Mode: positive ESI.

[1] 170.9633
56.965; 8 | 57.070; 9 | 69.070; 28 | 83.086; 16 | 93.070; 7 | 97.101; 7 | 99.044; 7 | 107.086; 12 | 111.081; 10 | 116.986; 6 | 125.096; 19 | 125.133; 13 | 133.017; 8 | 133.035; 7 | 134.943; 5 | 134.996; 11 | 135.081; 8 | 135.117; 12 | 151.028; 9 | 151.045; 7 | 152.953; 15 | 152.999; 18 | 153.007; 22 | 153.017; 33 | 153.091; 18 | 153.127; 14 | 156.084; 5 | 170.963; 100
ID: Mass differences fit H2O to 152.953, 2 H2O to 134.943. tR 6.0 min.

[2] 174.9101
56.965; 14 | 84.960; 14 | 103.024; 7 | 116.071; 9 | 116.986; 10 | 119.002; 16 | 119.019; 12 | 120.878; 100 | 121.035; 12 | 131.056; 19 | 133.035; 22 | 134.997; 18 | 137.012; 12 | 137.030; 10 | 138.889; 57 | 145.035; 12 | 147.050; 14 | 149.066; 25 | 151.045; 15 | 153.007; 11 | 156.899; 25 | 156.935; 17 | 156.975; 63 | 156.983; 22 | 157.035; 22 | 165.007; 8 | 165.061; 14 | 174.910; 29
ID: Mass differences fit H2O to 156.899, 2 H2O to 138.889, 3 H2O to 120.878. tR 6.0 min.

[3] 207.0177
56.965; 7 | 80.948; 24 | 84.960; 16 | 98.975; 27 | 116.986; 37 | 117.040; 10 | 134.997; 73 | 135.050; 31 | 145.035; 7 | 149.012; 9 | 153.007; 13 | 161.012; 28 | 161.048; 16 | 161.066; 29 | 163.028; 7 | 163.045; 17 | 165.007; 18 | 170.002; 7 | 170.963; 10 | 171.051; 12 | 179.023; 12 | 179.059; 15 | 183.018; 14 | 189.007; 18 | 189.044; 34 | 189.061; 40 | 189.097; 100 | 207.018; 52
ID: Mass differences fit H2O to 189.007, CO to 179.023, C2H2O to 165.007, CH2O2 to 161.012. tR 6.0 min.

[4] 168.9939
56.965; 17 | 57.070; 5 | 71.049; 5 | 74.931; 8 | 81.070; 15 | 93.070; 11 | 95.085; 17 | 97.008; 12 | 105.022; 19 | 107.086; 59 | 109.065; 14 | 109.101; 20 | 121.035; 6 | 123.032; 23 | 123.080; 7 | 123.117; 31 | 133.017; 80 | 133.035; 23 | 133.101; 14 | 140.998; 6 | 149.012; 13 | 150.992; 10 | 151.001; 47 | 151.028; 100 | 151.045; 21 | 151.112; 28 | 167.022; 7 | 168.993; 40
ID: Mass differences fit HCl to 133.017. tR 6.0 min.

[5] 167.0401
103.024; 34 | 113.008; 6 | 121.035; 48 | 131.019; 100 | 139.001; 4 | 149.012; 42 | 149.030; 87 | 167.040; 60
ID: Mass differences fit H2O to 149.030, 2 H2O to 131.019, CH2O2 to 121.035, CH2O2 + H2O to 103.024. tR 6.0 min.

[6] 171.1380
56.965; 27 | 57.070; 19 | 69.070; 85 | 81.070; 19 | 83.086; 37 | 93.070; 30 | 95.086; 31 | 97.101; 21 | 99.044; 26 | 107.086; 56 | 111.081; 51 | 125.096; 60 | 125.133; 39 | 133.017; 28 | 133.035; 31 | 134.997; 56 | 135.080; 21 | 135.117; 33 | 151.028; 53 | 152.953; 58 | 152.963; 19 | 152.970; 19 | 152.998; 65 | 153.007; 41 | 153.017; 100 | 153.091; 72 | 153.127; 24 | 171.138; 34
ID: Composition C10H19O2+; not identified further. tR 6.0 min.

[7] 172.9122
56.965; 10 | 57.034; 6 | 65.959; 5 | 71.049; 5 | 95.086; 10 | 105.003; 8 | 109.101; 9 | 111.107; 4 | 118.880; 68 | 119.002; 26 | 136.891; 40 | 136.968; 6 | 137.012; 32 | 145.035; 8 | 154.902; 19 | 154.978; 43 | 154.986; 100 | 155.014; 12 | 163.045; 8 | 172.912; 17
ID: Mass differences fit H2O to 154.902, 2 H2O to 136.891, 3 H2O to 118.880. tR 6.0 min.

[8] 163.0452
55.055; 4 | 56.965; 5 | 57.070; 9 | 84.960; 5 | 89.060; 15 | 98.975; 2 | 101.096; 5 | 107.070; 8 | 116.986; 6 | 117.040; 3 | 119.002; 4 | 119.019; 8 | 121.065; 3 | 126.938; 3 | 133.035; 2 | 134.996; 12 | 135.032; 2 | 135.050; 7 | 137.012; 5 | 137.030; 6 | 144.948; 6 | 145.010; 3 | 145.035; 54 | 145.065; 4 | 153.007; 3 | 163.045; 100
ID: Mass differences fit H2O to 145.035, CO to 135.050. tR 6.1 min.

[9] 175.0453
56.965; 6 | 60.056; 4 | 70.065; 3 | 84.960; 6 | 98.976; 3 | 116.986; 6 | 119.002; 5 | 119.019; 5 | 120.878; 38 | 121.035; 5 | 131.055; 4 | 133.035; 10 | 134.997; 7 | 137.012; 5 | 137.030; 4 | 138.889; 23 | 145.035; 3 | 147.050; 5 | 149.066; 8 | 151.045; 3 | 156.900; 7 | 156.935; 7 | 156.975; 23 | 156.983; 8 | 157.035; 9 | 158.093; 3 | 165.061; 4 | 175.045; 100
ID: Mass differences fit H2O to 157.035, CO to 147.050, C2H2O to 133.035. tR 6.1 min.

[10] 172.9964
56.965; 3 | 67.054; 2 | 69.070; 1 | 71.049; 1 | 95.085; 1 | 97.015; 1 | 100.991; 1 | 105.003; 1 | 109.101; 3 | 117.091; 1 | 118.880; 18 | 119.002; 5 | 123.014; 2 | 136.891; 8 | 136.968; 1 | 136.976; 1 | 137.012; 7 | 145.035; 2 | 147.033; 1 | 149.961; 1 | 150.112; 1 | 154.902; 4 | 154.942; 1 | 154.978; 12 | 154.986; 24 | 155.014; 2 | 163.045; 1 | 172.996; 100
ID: Mass differences fit H2O to 154.986. tR 6.1 min.

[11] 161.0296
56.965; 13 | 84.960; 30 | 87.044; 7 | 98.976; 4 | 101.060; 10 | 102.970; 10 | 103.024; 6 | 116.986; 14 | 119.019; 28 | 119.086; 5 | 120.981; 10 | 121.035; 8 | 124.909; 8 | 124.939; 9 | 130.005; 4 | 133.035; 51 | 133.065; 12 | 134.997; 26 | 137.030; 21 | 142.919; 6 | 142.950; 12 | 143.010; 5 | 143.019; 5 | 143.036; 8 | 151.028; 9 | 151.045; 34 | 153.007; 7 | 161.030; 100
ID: Mass differences fit CO to 133.035, C2H2O to 119.019. tR 6.1 min.

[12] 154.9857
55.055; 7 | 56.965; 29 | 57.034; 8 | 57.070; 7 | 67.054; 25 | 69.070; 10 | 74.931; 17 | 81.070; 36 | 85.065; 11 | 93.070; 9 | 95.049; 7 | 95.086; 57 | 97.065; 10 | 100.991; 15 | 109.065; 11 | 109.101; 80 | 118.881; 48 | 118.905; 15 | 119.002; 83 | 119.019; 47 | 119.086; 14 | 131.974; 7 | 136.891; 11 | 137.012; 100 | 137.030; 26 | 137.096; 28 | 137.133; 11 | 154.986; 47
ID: No confident match or formula. tR 6.1 min.

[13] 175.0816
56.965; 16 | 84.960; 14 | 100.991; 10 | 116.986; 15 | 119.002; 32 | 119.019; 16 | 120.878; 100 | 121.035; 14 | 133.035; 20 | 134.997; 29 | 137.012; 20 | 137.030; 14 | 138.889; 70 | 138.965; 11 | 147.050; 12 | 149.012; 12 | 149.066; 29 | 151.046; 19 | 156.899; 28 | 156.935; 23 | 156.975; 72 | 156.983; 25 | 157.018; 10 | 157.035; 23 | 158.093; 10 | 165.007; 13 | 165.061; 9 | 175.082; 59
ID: Mass differences fit C2H4 to 147.050, C3H6 to 133.035, C4H8 to 119.019. tR 6.1 min.

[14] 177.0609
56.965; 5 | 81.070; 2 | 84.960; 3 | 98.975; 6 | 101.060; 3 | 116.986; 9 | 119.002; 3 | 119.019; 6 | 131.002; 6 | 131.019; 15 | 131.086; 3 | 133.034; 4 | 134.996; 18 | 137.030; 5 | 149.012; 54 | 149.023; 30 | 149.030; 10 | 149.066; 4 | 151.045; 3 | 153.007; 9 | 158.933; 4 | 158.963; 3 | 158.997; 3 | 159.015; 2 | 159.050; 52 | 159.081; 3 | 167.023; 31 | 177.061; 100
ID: Mass differences fit H2O to 159.050, C2H4 to 149.030, C2H6O to 131.019. Fragments with one fitting formula: 131.086 C10H11+. tR 6.1 min.

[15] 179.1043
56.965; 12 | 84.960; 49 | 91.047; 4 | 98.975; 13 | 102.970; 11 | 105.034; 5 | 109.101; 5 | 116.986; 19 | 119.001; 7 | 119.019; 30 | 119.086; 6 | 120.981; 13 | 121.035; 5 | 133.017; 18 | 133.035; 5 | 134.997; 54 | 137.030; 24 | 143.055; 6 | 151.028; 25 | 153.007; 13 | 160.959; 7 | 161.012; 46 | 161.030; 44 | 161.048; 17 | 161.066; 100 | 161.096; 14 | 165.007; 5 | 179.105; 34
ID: Composition C9H16NaO2+; not identified further. This ion alone may not settle the call. tR 6.1 min.

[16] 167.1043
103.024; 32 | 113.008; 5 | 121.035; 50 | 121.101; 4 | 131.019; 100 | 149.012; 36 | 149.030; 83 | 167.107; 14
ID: Best ion formula, uncertain: C8H16NaO2+. This ion alone may not settle the call. Much of the strong signal is not assigned to this ion. tR 6.1 min.

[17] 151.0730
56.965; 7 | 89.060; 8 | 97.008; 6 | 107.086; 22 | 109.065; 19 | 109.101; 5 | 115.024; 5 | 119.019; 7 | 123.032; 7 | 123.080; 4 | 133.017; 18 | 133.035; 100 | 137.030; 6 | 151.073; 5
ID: Fragments with one fitting formula: 109.065 C7H9O+, 89.060 C4H9O2+. tR 6.1 min.

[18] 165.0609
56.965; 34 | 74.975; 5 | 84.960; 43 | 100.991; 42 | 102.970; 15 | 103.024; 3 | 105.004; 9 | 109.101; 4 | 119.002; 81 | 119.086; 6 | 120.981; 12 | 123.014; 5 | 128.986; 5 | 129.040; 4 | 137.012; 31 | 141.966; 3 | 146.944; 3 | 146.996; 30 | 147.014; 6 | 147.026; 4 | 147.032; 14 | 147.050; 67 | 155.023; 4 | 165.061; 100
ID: Mass differences fit H2O to 147.050. Fragments with one fitting formula: 119.086 C9H11+. tR 6.1 min.

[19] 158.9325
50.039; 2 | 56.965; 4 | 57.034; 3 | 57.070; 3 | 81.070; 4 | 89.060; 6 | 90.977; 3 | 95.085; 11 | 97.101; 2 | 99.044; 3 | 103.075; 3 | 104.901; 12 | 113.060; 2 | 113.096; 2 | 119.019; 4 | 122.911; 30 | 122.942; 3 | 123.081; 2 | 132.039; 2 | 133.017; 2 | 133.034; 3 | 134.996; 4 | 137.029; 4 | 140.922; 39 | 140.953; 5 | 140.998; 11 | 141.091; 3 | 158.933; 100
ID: Mass differences fit H2O to 140.922, 2 H2O to 122.911, 3 H2O to 104.901. tR 6.2 min.

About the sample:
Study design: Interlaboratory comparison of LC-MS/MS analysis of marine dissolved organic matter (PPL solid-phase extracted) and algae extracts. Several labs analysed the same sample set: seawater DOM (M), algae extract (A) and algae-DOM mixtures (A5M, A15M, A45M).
Run type: blank
Method: laboratory 24
Dataset: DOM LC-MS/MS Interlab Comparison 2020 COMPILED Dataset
